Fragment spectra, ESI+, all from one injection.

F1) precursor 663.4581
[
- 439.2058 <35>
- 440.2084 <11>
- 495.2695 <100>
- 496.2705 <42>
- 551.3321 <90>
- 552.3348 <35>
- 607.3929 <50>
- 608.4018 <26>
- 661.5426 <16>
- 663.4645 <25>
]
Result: The ion is C42H64O4P+. Retention 11.4 min.

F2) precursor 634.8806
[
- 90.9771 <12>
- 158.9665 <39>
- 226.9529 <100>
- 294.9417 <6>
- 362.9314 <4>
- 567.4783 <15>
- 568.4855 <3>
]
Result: Reads as inorganic or metal-containing ion. (p = 0.80). Retention 11.4 min.

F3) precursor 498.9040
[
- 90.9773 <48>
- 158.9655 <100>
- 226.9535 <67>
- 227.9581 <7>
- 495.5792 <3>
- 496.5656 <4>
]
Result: Reads as salt cluster ion (C7H3O10F6Na6+). (p = 0.96). Retention 11.4 min.

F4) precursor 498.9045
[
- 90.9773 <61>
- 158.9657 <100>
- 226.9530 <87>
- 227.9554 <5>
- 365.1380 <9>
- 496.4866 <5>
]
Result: Reads as salt cluster ion (C7H3O10F6Na6+). (p = 0.96). Retention 11.5 min.

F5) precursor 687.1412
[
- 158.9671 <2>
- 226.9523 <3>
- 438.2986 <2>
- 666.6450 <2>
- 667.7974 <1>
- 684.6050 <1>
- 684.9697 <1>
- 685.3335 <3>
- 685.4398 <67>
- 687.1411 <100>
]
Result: Reads as inorganic or metal-containing ion. A better scan would help confirm this. (p = 0.78). Retention 11.5 min.

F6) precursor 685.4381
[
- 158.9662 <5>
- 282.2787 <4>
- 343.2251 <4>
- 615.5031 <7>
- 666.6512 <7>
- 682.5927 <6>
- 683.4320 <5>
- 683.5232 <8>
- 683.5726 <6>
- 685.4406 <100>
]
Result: Ion formula probably C42H63NaO4P+. Another ion of the same compound would help confirm this. Retention 11.6 min.

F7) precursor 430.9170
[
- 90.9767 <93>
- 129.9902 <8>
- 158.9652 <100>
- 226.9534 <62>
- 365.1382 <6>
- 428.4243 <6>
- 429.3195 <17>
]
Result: Reads as salt cluster ion (C6H6O12Na7+). (p = 0.84). Retention 11.6 min.

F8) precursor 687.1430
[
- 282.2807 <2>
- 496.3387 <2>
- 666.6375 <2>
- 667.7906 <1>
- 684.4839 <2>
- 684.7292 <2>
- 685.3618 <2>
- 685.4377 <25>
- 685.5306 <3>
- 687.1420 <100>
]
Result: Reads as inorganic or metal-containing ion. A better scan would help confirm this. (p = 0.73). Retention 11.6 min.

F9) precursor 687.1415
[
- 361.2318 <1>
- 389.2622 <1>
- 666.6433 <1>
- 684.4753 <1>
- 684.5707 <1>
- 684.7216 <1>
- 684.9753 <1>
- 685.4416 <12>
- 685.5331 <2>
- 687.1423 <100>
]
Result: Reads as inorganic or metal-containing ion. A better scan would help confirm this. (p = 0.77). Retention 11.6 min.

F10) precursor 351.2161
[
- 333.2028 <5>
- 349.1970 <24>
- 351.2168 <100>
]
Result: Ion formula probably C18H32NaO5+. A better scan would help confirm this. Retention 11.8 min.

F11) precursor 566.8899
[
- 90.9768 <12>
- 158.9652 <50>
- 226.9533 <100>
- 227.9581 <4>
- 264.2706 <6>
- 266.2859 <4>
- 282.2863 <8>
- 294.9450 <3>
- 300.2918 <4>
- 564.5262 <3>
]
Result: Reads as inorganic or metal-containing ion. (p = 0.80). Retention 11.8 min.

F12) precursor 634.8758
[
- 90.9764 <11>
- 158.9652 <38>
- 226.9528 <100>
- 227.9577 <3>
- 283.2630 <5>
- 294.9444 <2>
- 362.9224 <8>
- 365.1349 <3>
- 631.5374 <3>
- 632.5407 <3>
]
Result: Reads as inorganic or metal-containing ion. (p = 0.80). Retention 11.9 min.

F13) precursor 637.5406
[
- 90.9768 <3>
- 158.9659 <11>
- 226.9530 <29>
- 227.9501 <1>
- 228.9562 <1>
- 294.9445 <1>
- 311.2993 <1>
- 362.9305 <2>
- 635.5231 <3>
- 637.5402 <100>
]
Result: Reads as inorganic or metal-containing ion. (p = 0.80). Retention 11.9 min.

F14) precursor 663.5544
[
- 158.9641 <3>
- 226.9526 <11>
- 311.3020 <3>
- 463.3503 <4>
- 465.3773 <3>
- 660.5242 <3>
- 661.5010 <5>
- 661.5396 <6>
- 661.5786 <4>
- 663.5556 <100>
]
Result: Reads as inorganic or metal-containing ion. (p = 0.65). Retention 11.9 min.

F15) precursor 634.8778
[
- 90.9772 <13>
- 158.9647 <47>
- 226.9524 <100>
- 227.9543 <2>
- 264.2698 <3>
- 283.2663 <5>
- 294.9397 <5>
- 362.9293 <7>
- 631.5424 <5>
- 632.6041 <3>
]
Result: Reads as inorganic or metal-containing ion. (p = 0.80). Retention 12.0 min.

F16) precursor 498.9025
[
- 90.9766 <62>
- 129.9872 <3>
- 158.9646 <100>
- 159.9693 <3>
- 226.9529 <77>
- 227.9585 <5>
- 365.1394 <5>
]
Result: Reads as salt cluster ion (C7H3O10F6Na6+). (p = 0.96). Retention 12.0 min.

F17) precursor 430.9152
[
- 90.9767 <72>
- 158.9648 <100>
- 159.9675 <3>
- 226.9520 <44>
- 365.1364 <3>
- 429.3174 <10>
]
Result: Reads as salt cluster ion (C6H6O12Na7+). (p = 0.84). Retention 12.1 min.

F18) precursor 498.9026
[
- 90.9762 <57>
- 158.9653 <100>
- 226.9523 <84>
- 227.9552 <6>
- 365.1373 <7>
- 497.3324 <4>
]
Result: Reads as salt cluster ion (C7H3O10F6Na6+). (p = 0.96). Retention 12.1 min.

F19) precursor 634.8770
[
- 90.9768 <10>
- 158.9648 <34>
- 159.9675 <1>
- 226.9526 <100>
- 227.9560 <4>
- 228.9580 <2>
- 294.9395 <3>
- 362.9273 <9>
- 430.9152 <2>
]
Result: Reads as inorganic or metal-containing ion. (p = 0.80). Retention 12.2 min.

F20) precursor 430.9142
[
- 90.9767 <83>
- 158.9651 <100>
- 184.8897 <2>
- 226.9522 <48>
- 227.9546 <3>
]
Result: Reads as inorganic or metal-containing ion. (p = 0.80). Retention 12.2 min.

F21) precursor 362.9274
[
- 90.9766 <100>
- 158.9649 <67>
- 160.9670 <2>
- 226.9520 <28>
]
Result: Reads as inorganic or metal-containing ion. (p = 0.80). Retention 12.2 min.

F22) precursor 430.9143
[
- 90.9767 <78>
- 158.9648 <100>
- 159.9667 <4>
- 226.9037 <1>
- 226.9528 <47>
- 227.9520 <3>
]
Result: Reads as inorganic or metal-containing ion. (p = 0.80). Retention 12.3 min.

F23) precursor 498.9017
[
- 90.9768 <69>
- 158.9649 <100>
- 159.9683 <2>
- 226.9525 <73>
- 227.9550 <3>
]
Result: Reads as salt cluster ion (C7H3O10F6Na6+). (p = 0.96). Retention 12.3 min.

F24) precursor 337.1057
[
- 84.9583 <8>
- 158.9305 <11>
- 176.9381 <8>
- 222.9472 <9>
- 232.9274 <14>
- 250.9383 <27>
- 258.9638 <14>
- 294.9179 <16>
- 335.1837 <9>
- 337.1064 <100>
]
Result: Ion formula probably C18H18NaO5+. Another ion of the same compound would help confirm this. Retention 12.4 min.

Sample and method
Sample origin: Homo sapiens
Acquired on: impact
Run details: method: C18 RP-UHPLC, positive mode, Bruker Maxis Impact; material: Stool
Title: SEED - Disease-associated microbial species, for disease diagnosis and preventionof Type I diabetes
Tags: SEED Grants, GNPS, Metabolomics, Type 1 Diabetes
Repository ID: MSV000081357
